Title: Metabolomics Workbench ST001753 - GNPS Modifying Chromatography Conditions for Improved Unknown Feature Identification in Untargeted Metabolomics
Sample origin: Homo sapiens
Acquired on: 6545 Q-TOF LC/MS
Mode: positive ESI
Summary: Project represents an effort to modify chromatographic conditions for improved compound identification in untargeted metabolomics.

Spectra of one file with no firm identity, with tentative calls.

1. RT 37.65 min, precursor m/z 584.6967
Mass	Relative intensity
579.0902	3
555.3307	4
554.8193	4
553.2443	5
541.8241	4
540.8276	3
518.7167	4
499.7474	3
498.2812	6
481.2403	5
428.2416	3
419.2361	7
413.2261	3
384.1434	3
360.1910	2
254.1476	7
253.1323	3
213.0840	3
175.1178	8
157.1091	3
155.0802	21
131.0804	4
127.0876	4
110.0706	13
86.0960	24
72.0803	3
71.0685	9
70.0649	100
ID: Fragments with one fitting formula: 110.0706 C5H8N3+, 86.0960 C5H12N+, 70.0649 C4H8N+. No formula scored well. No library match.

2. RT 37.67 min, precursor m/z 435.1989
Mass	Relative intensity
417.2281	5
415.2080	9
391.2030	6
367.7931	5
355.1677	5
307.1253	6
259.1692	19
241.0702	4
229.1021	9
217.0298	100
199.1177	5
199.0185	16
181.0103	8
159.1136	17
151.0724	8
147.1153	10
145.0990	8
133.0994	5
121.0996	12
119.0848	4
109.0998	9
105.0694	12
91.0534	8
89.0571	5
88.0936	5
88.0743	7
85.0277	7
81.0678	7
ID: Ion formula probably C21H32NaO8+.

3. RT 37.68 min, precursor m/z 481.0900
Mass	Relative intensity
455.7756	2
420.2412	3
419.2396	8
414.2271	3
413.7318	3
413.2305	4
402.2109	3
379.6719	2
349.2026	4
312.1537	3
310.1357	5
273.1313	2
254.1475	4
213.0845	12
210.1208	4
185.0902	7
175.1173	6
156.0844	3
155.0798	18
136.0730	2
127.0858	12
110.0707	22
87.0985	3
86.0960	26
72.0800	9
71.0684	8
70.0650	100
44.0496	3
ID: Fragments with one fitting formula: 110.0707 C5H8N3+, 86.0960 C5H12N+, 72.0800 C4H10N+, 70.0650 C4H8N+. No formula scored well. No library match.

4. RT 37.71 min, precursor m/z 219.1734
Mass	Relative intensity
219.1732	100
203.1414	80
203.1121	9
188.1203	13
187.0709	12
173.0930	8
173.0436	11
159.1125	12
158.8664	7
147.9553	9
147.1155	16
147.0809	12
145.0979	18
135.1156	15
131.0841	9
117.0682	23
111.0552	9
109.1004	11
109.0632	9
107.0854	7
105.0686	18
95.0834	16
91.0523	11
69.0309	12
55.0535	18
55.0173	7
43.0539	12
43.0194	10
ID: Ion formula probably C15H23O+.

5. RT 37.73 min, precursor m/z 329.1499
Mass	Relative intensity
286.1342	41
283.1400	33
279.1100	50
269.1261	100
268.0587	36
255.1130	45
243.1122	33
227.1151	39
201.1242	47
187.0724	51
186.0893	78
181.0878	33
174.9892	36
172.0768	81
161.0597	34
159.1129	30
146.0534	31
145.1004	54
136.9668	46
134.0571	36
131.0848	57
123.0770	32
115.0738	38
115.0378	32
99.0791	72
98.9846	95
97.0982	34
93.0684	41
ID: Fragments with one fitting formula: 159.1129 C7H15N2O2+, 145.1004 C11H13+, 131.0848 C10H11+. No formula scored well. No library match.

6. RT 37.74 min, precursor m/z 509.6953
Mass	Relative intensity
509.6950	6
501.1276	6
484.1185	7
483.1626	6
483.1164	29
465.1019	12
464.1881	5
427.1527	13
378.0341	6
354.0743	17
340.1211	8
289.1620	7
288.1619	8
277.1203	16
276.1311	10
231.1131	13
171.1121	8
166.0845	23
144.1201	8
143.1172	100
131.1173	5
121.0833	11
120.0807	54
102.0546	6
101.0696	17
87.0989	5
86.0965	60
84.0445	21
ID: Fragments with one fitting formula: 120.0807 C8H10N+, 102.0546 C4H8NO2+, 86.0965 C5H12N+, 84.0445 C4H6NO+. No formula scored well. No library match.

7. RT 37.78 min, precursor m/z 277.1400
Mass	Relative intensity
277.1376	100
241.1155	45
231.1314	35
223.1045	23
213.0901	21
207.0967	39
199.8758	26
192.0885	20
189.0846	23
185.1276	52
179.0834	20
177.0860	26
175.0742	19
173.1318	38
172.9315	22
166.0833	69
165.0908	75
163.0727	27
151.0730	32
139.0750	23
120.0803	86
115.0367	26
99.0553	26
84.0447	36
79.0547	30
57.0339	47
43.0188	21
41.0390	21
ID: Tentative formulas, best first: C11H21N2O6+ (59% of fragment height). If right, neutral C11H20N2O6, [M+H]+. Under C11H21N2O6+: assigned ions: 207.0967 C7H15N2O5+, 185.1276 C9H17N2O2+, 177.0860 C6H13N2O4+, 165.0908 C10H13O2+, 139.0750 C8H11O2+, 120.0803 C8H10N+, 99.0553 C4H7N2O+, 84.0447 C4H6NO+, 79.0547 C6H7+, 57.0339 C3H5O+, 41.0390 C3H5+. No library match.

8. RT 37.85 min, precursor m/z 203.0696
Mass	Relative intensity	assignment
203.0685	67	C12H11O3+ (precursor)
188.0454	57	C11H8O3+•
175.0763	29
173.0971	13
171.0460	20
160.0500	59
147.1179	10
146.9993	18
144.0556	10
143.0490	69	C10H7O+
142.0768	8
140.9113	12
135.1084	8
132.0547	11
131.0844	13	C10H11+
131.0495	29	C9H7O+
128.0620	9
116.0602	12
115.0532	100	C9H7+
109.0276	8	C6H5O2+
105.0330	10	C7H5O+
98.9188	8
97.0254	15
91.0552	39
84.9589	16
82.0116	14
77.0375	23	C6H5+
69.0328	15	C4H5O+
ID: Likely formula C12H10O3 ([M+H]+, ion C12H11O3+). (p = 0.74)

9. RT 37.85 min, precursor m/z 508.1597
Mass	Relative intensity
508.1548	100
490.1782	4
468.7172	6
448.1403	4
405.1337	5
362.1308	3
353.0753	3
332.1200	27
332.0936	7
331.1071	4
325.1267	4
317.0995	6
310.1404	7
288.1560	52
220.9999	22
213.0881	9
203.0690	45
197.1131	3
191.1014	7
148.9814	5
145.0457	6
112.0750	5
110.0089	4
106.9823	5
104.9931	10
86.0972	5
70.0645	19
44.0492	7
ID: Fragments with one fitting formula: 70.0645 C4H8N+, 44.0492 C2H6N+. No formula scored well. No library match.

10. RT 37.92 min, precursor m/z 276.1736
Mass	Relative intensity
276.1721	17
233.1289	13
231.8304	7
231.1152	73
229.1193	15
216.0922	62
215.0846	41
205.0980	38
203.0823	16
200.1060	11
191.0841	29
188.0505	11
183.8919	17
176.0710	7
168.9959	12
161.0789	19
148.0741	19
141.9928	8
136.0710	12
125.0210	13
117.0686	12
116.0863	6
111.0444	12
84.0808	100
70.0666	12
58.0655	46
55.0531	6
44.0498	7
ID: Precursor loses C2H7N to 231.1152. Fragments with one fitting formula: 84.0808 C5H10N+, 58.0655 C3H8N+, 44.0498 C2H6N+. No formula scored well. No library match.

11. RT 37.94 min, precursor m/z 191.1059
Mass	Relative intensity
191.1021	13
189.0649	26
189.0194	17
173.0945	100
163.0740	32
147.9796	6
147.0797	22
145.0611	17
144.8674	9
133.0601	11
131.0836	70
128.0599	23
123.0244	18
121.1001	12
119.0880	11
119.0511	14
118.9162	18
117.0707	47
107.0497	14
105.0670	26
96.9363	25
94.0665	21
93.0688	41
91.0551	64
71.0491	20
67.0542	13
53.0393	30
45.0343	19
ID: Ion formula probably C12H15O2+.

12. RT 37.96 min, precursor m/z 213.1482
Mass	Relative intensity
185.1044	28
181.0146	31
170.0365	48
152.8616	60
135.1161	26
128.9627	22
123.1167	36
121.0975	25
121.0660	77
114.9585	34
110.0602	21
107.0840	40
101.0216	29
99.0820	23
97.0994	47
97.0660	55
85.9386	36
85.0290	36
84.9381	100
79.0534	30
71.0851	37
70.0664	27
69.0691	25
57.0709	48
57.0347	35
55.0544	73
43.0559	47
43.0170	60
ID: Fragments with one fitting formula: 135.1161 C10H15+, 123.1167 C9H15+, 79.0534 C6H7+, 71.0851 C5H11+, 69.0691 C5H9+, 55.0544 C4H7+. No formula scored well. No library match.

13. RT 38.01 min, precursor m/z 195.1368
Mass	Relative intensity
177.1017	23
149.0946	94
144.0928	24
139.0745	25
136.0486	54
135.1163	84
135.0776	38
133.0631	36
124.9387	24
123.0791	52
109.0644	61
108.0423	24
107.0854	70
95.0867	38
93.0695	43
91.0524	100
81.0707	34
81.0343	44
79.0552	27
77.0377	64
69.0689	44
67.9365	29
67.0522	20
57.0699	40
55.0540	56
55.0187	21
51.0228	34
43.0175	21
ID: Ion formula probably C12H19O2+. This ion alone may not settle the call.

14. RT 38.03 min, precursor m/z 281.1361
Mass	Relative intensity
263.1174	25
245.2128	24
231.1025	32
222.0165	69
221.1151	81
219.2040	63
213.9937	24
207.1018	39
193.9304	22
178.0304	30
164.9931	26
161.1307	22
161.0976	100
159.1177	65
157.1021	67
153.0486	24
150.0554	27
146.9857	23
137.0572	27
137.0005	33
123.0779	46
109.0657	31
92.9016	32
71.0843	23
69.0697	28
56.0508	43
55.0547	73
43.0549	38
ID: Precursor loses C2H4O2 to 221.1151. Fragments with one fitting formula: 69.0697 C5H9+, 55.0547 C4H7+. No formula scored well. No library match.

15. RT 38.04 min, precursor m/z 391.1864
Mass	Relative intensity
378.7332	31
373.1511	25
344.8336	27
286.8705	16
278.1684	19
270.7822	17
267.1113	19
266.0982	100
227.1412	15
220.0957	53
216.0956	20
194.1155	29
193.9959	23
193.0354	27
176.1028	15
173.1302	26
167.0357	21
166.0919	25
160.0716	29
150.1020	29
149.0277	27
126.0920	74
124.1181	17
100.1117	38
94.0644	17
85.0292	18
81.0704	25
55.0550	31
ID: Fragments with one fitting formula: 150.1020 C8H12N3+, 100.1117 C6H14N+, 94.0644 C6H8N+. No formula scored well. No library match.

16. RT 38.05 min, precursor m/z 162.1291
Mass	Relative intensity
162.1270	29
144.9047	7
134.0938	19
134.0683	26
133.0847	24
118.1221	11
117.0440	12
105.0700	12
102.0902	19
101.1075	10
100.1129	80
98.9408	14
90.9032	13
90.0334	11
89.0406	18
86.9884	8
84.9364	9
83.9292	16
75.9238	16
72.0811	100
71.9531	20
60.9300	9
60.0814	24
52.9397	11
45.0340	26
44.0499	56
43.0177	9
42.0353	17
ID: Fragments with one fitting formula: 105.0700 C8H9+, 90.0334 C6H4N+, 44.0499 C2H6N+. No formula scored well. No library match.

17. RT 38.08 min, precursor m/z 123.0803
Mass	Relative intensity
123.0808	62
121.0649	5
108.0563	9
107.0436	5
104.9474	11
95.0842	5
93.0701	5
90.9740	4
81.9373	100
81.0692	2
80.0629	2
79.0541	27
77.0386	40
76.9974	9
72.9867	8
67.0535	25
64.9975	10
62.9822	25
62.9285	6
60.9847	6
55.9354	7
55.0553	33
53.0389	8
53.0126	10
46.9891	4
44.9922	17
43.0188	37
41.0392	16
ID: Ion formula probably C8H11O+. The call may need more than this one scan.

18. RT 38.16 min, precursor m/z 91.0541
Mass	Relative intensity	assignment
91.0538	85	C7H7+ (precursor)
81.9375	13
74.9412	7
73.9251	3
65.0729	4
65.0387	100	C5H5+
62.9817	24
62.9645	8
60.9872	4
49.9883	9
45.9804	7
41.0385	17	C3H5+
ID: Ion formula probably C7H7+. The call may need more than this one scan. (p = 0.83)

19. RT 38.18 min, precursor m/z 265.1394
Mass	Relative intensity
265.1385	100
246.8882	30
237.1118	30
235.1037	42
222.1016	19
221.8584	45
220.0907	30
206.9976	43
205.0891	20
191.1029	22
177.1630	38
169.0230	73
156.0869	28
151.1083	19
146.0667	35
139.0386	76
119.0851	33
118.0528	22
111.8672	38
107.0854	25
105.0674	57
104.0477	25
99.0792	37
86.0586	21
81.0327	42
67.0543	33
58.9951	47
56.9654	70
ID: Fragments with one fitting formula: 107.0854 C8H11+, 67.0543 C5H7+. No formula scored well. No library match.
